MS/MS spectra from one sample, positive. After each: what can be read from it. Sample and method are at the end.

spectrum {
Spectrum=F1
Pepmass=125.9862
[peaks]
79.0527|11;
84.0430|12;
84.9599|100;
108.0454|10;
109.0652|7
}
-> Reads as calcium adduct ion (CaC3H4NO2+). Estimated probability 0.65. Observed at 4.1 min.

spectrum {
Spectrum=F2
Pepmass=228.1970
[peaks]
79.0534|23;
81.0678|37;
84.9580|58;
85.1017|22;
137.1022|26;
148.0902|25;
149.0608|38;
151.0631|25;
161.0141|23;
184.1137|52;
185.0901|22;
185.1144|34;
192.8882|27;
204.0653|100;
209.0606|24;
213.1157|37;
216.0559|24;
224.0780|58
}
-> Tentative composition C13H26NO2+. Some main peaks are unassigned, so the spectrum may be mixed. Observed at 4.2 min.

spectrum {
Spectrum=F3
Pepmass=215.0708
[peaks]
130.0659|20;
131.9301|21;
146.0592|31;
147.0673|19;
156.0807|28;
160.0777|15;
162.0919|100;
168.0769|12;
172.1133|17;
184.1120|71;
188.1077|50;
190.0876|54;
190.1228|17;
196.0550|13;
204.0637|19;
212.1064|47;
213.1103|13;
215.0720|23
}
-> Reads as calcium adduct ion (CaC8H14N3Na+). Estimated probability 0.51. Observed at 4.3 min.

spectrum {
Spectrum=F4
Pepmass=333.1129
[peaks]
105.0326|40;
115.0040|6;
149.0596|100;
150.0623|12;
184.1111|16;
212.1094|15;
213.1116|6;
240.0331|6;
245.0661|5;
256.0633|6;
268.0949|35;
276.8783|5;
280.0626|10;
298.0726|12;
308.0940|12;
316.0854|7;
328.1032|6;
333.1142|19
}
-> Reads as calcium adduct ion (CaC15H21N2O4+). Estimated probability 0.52. Observed at 4.3 min.

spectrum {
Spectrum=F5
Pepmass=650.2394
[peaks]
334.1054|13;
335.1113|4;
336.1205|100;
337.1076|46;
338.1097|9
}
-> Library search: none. Candidate ion formulas, none certain: C24H41N3NaO16+ (78% of fragment height). Observed at 4.4 min.

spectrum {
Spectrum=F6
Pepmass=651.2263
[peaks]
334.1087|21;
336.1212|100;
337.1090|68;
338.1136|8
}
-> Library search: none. Candidate ion formulas, none certain: C31H39O15+ (69% of fragment height); C29H40NaO15+ (69% of fragment height). Observed at 4.4 min.

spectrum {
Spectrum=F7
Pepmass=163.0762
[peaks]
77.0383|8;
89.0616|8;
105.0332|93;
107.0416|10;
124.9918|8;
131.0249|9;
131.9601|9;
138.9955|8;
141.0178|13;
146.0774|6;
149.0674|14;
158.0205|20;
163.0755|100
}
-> Tentative composition C10H11O2+. Estimated probability 0.53. Observed at 4.4 min.
Ranked candidates for C10H10O2 [M+H]+: Benzoylacetone, CC(=O)CC(=O)c1ccccc1, p=0.29 | 1-(7-methoxycyclohepta-1,3,4,6-tetraen-1-yl)ethanone, COC1=CC=C=CC=C1C(C)=O, p=0.06 | Allyl benzoate, C=CCOC(=O)c1ccccc1, p=0.04 | not listed, p=0.61
Peak formulas, by exact mass: 77.0383 C6H5+ | 105.0332 C7H5O+ | 163.0755 C10H11O2+ precursor

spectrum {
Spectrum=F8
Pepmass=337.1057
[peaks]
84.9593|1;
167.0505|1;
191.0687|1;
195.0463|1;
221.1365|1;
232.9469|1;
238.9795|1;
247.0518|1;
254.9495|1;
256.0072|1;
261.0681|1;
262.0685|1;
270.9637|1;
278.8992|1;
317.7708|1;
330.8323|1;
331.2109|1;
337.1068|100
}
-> Tentative composition C18H18NaO5+. This ion alone may not settle the call. Observed at 4.4 min.

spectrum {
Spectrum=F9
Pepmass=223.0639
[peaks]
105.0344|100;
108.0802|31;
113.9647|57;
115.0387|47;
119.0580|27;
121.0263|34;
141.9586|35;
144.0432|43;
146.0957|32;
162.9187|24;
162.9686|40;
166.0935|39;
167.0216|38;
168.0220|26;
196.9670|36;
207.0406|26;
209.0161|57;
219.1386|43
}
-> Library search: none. No formula scored well. By mass alone: 146.0957 C10H12N+, 115.0387 C5H7O3+, 108.0802 C7H10N+. Observed at 4.8 min.

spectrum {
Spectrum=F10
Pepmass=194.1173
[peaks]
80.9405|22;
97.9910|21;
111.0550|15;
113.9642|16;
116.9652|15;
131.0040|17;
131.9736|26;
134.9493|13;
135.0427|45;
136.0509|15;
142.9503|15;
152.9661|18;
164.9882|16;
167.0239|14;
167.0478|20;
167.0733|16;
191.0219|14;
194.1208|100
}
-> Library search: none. No formula scored well. Mass differences fit C3H9N to 135.0427. Observed at 4.8 min.

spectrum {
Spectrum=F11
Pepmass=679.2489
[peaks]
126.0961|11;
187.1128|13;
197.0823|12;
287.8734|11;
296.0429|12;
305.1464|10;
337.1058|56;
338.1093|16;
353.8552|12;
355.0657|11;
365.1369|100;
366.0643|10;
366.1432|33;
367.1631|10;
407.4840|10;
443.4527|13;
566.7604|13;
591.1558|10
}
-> Tentative composition C36H35N6O8+. This scan alone may not settle the call. Estimated probability 0.73. Observed at 5.0 min.
Peak formulas, by exact mass: 187.1128 C13H15O+ | 197.0823 C11H9N4+ | 305.1464 C11H21N4O6+ | 355.0657 C16H11N4O6+

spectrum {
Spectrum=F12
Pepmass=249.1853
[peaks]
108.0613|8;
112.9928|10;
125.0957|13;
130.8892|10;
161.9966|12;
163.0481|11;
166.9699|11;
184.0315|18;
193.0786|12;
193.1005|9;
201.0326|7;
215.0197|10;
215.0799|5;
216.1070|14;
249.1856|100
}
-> Composition C16H25O2+; not identified further. This scan alone may not settle the call. Observed at 5.2 min.

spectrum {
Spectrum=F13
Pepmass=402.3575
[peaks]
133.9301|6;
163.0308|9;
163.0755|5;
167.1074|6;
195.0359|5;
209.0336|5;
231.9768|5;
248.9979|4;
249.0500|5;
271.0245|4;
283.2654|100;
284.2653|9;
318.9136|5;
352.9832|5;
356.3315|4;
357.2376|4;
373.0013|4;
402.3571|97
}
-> Tentative composition C23H48NO4+. Observed at 5.3 min.

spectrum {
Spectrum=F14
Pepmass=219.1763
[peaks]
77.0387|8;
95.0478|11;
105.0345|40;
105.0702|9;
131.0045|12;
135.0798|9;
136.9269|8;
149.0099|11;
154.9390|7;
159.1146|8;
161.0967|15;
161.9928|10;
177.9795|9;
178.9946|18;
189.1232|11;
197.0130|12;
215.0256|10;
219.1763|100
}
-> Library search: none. No formula scored well. By mass alone: 105.0702 C8H9+, 77.0387 C6H5+. Observed at 5.4 min.

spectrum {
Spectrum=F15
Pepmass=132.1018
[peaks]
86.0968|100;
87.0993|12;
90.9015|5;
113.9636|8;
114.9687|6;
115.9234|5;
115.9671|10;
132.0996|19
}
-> Tentatively Leucine, CC(C)CC(N)C(=O)O or a related isomer (C6H13NO2, [M+H]+). Class: Carboxylic acids and derivatives. This scan alone may not settle the call. Estimated probability 0.55. Observed at 5.5 min.
Ranked candidates for C6H13NO2 [M+H]+: Leucine, CC(C)CC(N)C(=O)O, p=0.55 | Isoleucine, CCC(C)C(N)C(=O)O, p=0.08 | not listed, p=0.37
Peak formulas, by exact mass: 86.0968 C5H12N+

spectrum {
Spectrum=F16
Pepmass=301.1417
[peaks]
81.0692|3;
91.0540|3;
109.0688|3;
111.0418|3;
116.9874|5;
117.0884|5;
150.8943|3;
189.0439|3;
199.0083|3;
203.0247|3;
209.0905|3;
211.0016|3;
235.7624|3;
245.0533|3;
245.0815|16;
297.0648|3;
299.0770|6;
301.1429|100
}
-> Tentative composition C16H22NaO4+. Observed at 5.6 min.

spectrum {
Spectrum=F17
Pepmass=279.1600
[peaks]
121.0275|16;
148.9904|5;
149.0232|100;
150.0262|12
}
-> Likely formula C16H22O4 ([M+H]+, ion C16H23O4+). Estimated probability 0.81. Observed at 5.6 min.
Ranked candidates for C16H22O4 [M+H]+: Octyl hydrogen phthalate, CCCCCCCCOC(=O)c1ccccc1C(=O)O, p=0.11 | Diisobutyl phthalate, CC(C)COC(=O)c1ccccc1C(=O)OCC(C)C, p=0.09 | Dibutyl phthalate, CCCCOC(=O)c1ccccc1C(=O)OCCCC, p=0.07 | not listed, p=0.73
Peak formulas, by exact mass: 121.0275 C7H5O2+ | 149.0232 C8H5O3+

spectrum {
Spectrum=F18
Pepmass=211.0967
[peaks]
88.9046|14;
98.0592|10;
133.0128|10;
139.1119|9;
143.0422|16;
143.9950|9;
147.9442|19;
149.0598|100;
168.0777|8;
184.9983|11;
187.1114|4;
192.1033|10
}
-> Tentative composition C11H15O4+. Estimated probability 0.76. Observed at 5.7 min.
Ranked candidates for C11H14O4 [M+H]+: 2-(2-Hydroxyethoxy)ethyl benzoate, O=C(OCCOCCO)c1ccccc1, p=0.37 | not listed, p=0.63
Peak formulas, by exact mass: 139.1119 C9H15O+ | 149.0598 C9H9O2+

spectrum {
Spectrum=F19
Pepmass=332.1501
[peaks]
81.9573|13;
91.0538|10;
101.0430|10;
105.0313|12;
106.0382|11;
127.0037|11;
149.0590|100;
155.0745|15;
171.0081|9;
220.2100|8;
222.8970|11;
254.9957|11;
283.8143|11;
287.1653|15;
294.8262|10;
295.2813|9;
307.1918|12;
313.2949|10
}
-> Tentative composition C18H22NO5+. Observed at 5.8 min.

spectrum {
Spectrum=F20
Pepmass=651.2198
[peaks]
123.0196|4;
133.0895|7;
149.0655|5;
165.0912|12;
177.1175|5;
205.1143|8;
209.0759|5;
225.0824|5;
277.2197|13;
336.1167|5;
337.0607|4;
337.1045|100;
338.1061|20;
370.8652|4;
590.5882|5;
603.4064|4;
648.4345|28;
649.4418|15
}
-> Tentative composition C36H36NaO10+. This scan alone may not settle the call. Estimated probability 0.78. Observed at 5.8 min.
Peak formulas, by exact mass: 165.0912 C10H13O2+ | 337.1045 C18H18NaO5+

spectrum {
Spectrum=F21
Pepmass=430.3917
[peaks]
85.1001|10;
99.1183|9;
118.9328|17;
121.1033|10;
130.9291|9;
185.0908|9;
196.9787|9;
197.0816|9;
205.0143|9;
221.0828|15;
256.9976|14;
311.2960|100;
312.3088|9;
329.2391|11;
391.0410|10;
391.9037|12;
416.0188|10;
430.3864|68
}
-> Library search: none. Candidate ion formulas, none certain: C25H52NO4+ (24% of fragment height). Observed at 6.0 min.

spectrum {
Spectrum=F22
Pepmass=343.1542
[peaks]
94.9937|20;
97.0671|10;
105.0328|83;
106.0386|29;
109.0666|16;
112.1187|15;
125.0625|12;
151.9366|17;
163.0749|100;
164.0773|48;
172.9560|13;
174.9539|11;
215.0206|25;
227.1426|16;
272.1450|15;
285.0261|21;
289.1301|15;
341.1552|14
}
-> [M+H]+ of C20H22O5; probably Di(propylene glycol) dibenzoate, CC(COCC(C)OC(=O)c1ccccc1)OC(=O)c1ccccc1 or a near isomer. Some main peaks are unassigned, so the spectrum may be mixed. Observed at 6.3 min.

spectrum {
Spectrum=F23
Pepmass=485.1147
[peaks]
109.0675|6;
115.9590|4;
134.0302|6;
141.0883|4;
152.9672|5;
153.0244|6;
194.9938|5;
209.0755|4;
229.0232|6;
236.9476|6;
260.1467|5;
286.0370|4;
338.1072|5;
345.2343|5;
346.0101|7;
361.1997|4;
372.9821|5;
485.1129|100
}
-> Tentative composition C23H21F3N2NaO3S+. This ion alone may not settle the call. Observed at 6.5 min.

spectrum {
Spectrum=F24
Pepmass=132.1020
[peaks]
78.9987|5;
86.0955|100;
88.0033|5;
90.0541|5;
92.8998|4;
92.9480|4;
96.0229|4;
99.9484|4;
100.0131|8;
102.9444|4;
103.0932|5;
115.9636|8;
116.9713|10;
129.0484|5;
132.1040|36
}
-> Tentatively Leucine, CC(C)CC(N)C(=O)O or a related isomer (C6H13NO2, [M+H]+). Class: Carboxylic acids and derivatives. Estimated probability 0.51. Observed at 6.6 min.
Ranked candidates for C6H13NO2 [M+H]+: Leucine, CC(C)CC(N)C(=O)O, p=0.51 | Isoleucine, CCC(C)C(N)C(=O)O, p=0.06 | not listed, p=0.43
Peak formulas, by exact mass: 86.0955 C5H12N+ | 90.0541 C3H8NO2+

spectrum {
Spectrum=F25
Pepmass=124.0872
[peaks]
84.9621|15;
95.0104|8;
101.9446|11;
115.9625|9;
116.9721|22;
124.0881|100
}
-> Tentative composition C6H10N3+. Observed at 6.6 min.

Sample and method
Mass spectrometer: maXis
Sample: run type: pooled QC
Project: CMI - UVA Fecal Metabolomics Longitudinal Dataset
